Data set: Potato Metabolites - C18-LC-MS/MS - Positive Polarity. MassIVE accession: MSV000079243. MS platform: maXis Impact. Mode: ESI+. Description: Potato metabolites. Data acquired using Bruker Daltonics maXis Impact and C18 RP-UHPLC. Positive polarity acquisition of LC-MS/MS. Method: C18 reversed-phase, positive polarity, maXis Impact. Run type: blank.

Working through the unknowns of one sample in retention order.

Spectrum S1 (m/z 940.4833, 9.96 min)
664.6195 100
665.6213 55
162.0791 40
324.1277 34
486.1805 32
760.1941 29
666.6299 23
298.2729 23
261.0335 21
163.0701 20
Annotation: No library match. No confident formula.

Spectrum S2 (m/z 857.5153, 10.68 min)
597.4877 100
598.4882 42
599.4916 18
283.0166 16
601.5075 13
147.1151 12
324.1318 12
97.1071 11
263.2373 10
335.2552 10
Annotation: Likely the lipid PI 36:5 (C45H77O13P, [M+H]+).
Assigned peaks: 335.2552: C21H35O3+; 283.0166: C15H8O4P+; 263.2373: C18H31O+

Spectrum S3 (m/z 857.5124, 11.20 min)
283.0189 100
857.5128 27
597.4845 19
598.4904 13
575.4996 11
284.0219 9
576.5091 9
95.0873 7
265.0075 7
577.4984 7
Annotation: Likely the lipid PI 34:2 (C43H79O13P, [M+Na]+).
Assigned peaks: 857.5128: precursor; 598.4904: C37H67NaO4+•; 265.0075: C6H11NaO8P+
